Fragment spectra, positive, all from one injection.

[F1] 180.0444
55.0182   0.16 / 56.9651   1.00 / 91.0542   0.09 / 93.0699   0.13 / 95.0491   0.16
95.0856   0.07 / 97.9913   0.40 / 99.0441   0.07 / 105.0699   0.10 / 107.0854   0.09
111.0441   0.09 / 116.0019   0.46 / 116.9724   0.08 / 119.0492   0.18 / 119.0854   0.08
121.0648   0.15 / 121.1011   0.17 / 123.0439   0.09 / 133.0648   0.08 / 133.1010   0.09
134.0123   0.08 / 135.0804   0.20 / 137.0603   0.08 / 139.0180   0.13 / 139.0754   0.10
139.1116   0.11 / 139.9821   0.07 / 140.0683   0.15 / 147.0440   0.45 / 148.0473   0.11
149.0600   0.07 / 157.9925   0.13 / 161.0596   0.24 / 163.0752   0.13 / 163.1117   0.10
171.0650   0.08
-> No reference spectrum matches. No formula scored well. Low-mass fragments fit 105.0699 C8H9+, 55.0182 C3H3O+. tR 4.1 min.

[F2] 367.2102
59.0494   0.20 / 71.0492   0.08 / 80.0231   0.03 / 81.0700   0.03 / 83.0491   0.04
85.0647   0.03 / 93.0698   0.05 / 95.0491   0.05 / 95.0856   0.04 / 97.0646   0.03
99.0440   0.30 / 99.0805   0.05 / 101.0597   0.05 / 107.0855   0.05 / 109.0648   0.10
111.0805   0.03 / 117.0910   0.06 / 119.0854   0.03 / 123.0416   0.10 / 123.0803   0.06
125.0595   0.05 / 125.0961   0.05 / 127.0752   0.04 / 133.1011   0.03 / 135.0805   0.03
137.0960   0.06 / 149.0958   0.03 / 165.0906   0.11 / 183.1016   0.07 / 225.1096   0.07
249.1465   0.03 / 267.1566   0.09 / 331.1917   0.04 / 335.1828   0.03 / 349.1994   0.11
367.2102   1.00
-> Likely formula C18H32O6 ([M+Na]+, ion C18H32NaO6+). (p = 0.76). tR 4.1 min.
Fragment ions: 367.2102 = C18H32NaO6+ (precursor); 335.1828 = C17H28NaO5+ loss of CH4O; 267.1566 = C13H24NaO4+; 249.1465 = C13H22NaO3+; 225.1096 = C10H18NaO4+; 183.1016 = C10H15O3+; 165.0906 = C10H13O2+; 149.0958 = C10H13O+; 137.0960 = C9H13O+; 135.0805 = C9H11O+; 133.1011 = C10H13+; 127.0752 = C7H11O2+; 125.0961 = C8H13O+; 125.0595 = C7H9O2+; 123.0803 = C8H11O+; 123.0416 = C5H8NaO2+; 119.0854 = C9H11+; 117.0910 = C6H13O2+; 111.0805 = C7H11O+; 109.0648 = C7H9O+; 107.0855 = C8H11+; 101.0597 = C5H9O2+; 99.0805 = C6H11O+; 99.0440 = C5H7O2+; 97.0646 = C6H9O+; 95.0856 = C7H11+; 95.0491 = C6H7O+; 93.0698 = C7H9+; 85.0647 = C5H9O+; 83.0491 = C5H7O+; 81.0700 = C6H9+; 71.0492 = C4H7O+; 59.0494 = C3H7O+

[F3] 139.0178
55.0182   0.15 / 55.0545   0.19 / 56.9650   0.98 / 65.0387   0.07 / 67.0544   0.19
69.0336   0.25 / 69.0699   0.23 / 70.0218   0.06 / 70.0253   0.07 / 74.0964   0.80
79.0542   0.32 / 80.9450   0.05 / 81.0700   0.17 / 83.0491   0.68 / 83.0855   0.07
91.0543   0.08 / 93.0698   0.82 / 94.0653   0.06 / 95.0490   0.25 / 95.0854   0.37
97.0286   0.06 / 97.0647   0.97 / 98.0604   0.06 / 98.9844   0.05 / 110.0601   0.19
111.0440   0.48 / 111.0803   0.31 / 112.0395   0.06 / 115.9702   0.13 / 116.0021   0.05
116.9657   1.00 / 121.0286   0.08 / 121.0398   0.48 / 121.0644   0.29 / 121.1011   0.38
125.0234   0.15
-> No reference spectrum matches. No formula scored well. Low-mass fragments fit 65.0387 C5H5+, 55.0545 C4H7+. tR 4.1 min.

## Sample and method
Source given for the study: built environment
Instrument: Q Exactive
Run details: setting: office building; method: C18 positive ESI Q Exactive Plus; extract: 50% ethanol; material: linoleum surface swab; surface location: floor_addIfOfficeOrLab
Study: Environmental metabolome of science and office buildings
Tags: built environment
Repository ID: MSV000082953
